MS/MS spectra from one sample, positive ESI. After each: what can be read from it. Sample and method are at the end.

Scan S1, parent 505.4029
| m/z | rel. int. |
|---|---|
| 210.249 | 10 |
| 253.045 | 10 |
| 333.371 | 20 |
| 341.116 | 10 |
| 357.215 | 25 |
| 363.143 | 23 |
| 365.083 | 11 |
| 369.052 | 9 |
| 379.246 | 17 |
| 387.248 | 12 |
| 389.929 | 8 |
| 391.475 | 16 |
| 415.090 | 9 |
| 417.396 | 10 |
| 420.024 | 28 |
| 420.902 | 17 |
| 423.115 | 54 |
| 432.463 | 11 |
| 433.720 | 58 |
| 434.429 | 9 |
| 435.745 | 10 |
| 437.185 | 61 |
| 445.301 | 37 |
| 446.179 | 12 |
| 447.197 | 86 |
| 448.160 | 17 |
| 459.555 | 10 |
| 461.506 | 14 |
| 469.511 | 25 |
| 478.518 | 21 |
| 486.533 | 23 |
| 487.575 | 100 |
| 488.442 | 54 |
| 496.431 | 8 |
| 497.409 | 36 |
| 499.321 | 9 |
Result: Best ion formula, uncertain: C30H53N2O4+. A better scan would help confirm this. Some main peaks are unassigned, so the spectrum may be mixed. RT = 30.4 min

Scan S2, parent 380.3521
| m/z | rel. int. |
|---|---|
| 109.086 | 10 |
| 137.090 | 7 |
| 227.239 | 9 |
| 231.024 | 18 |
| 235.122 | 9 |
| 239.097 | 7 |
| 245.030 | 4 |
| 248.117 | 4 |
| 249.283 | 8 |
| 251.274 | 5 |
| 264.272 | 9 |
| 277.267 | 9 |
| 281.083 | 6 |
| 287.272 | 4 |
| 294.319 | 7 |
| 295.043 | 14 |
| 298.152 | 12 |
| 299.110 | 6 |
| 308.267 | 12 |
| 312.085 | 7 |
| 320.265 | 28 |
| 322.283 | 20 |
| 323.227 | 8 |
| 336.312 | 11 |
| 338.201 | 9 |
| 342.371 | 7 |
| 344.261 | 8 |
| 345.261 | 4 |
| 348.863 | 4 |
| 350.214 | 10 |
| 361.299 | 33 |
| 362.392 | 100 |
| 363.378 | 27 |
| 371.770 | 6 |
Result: Best ion formula, uncertain: C22H47NNaO2+. This ion alone may not settle the call. RT = 30.4 min

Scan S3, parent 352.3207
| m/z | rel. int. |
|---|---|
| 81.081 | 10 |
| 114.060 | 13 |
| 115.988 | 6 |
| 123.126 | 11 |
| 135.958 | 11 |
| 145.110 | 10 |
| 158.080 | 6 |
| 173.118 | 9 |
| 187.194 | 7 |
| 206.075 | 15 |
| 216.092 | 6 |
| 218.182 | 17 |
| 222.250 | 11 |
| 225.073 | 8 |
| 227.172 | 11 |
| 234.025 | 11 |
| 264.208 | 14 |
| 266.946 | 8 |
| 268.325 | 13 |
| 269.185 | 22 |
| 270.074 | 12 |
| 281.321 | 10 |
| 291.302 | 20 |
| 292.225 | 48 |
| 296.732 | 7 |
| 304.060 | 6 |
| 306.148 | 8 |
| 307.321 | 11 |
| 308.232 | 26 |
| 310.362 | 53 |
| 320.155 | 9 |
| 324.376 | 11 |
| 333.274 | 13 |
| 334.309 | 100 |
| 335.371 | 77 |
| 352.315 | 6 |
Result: Best ion formula, uncertain: C20H43NNaO2+. This ion alone may not settle the call. Some main peaks are unassigned, so the spectrum may be mixed. RT = 30.4 min

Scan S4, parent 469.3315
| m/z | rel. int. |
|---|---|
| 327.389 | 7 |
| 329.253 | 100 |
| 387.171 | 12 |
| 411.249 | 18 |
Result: Best ion formula, uncertain: C28H46NaO4+. A better scan would help confirm this. Some main peaks are unassigned, so the spectrum may be mixed. RT = 30.5 min

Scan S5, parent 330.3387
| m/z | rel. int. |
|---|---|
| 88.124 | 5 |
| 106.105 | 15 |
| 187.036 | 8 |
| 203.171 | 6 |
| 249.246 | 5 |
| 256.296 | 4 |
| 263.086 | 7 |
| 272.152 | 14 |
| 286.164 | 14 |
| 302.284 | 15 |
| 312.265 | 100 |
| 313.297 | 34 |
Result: Best ion formula, uncertain: C20H44NO2+. Some main peaks are unassigned, so the spectrum may be mixed. RT = 30.5 min

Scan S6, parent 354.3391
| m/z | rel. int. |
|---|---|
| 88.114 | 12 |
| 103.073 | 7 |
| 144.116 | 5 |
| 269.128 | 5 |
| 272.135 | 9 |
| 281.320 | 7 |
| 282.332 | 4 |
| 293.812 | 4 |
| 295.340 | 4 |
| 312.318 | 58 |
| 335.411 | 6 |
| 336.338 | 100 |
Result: Best ion formula, uncertain: C22H44NO2+. A better scan would help confirm this. Some main peaks are unassigned, so the spectrum may be mixed. RT = 30.4 min

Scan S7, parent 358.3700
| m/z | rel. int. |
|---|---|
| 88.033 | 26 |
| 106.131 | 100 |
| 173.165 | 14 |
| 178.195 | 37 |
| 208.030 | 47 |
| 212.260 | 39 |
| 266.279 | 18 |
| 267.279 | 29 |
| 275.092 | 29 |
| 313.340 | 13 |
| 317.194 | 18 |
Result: Best ion formula, uncertain: C22H48NO2+. RT = 30.5 min

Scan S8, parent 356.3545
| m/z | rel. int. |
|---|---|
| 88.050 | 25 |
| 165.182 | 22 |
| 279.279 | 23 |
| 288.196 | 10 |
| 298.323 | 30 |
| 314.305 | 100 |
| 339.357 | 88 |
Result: Best ion formula, uncertain: C22H46NO2+. RT = 30.5 min

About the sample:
Source: Homo sapiens
Acquired on: LTQ Orbitrap Velos
Time: 48 h
Material: cells
Treatment: empty vector control (PLVX)
Strain: HEK293T
Study: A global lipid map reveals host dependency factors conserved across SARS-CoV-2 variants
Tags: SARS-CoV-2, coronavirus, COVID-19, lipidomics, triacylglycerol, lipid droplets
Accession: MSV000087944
